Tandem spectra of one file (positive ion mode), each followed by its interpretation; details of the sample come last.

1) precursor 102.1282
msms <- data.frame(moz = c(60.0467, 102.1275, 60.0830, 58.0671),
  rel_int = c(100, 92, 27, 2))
Ion formula probably C6H16N+. tR 468 s.

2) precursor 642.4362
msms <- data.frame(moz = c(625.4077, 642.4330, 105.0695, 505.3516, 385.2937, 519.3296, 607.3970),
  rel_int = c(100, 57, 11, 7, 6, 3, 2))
Ion formula probably C38H60NO7+. tR 296 s.
Possible structures for C38H56O7 [M+NH4]+ (probability): 10% CCCCCCCCCCCCCCCC(=O)OCC(O)C1OC(c2ccc(C)cc2)OC2COC(c3ccc(C)cc3)OC21 (in silico) | 90% none of these
Peaks: 105.0695 C8H9+ | 385.2937 C22H41O5+ | 505.3516 C30H49O6+ | 625.4077 C38H57O7+ | 642.4330 precursor

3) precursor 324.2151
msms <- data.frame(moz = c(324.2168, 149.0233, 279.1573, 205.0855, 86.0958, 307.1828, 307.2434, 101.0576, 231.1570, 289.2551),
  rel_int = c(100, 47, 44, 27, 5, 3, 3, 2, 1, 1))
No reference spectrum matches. Candidate ion formulas, none certain: C18H30NO4+ (score 0.19, explains 45%). Neutral losses: C2H7N to 279.1573. By mass alone: 86.0958 C5H12N+. tR 400 s.

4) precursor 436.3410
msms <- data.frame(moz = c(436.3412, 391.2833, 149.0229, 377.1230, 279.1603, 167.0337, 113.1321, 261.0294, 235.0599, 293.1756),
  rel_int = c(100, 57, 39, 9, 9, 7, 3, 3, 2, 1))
Ion formula probably C26H46NO4+. The call may need more than this one scan. tR 158 s.
Peaks: 113.1321 C8H17+ | 149.0229 C8H5O3+ | 167.0337 C8H7O4+ | 279.1603 C16H23O4+ | 391.2833 C24H39O4+ | 436.3412 precursor

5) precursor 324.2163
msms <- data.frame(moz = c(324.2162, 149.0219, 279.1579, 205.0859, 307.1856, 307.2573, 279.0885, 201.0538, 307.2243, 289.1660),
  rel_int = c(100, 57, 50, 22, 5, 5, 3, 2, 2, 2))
Ion formula probably C18H30NO4+. This scan alone may not settle the call. tR 141 s.

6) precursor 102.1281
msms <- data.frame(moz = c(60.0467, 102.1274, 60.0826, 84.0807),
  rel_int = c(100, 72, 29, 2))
Ion formula probably C6H16N+. tR 415 s.

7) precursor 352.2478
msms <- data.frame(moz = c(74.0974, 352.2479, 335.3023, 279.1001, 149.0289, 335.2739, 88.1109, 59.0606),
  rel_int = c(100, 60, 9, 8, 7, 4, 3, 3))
Ion formula probably C20H34NO4+. The call may need more than this one scan. tR 131 s.

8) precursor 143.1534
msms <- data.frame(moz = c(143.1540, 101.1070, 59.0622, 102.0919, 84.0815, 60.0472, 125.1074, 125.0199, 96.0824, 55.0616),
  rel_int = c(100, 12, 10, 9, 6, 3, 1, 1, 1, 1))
Likely formula C8H18N2 ([M+H]+, ion C8H19N2+). tR 529 s.

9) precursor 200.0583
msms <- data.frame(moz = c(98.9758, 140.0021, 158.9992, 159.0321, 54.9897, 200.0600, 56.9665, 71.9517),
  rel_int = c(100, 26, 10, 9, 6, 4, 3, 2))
Likely calcium adduct ion: CaC7H14NO3+. tR 154 s.

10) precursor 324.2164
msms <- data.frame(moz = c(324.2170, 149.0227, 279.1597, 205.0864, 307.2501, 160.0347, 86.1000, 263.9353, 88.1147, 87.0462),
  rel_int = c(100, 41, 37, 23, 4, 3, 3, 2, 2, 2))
Ion formula probably C18H30NO4+. The call may need more than this one scan. tR 465 s.
Possible structures for C18H26O4 [M+NH4]+ (probability): 28% Dipentyl phthalate, CCCCCOC(=O)c1ccccc1C(=O)OCCCCC | 72% none of these
Peaks: 149.0227 C8H5O3+ | 279.1597 C16H23O4+ | 324.2170 precursor

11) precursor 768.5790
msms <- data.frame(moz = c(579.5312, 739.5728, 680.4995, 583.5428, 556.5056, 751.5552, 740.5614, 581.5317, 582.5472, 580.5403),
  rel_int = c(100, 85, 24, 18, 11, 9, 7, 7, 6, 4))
Ion formula probably C40H83NO10P+. This scan alone may not settle the call. tR 373 s.
Peaks: 579.5312 C37H71O4+ | 582.5472 C36H72NO4+ | 680.4995 C39H71NO6P+

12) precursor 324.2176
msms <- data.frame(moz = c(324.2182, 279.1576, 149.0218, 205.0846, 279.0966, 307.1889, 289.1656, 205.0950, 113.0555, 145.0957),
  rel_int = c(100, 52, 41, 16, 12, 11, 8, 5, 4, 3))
Ion formula probably C18H30NO4+. The call may need more than this one scan. tR 131 s.

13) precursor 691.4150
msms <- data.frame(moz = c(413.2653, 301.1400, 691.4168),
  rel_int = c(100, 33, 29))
Ion formula probably C40H60NaO8+. tR 412 s.
Peaks: 301.1400 C16H22NaO4+ | 413.2653 C24H38NaO4+ | 691.4168 precursor

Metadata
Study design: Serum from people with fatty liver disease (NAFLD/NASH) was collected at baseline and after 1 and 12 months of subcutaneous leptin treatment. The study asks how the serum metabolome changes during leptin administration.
Sample: method: positive mode QTOF; material: lipid standards; run type: standard
Data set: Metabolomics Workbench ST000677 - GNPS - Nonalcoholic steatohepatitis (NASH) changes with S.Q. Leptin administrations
Tags: Metabolomics Workbench, ST000677, MS analysis
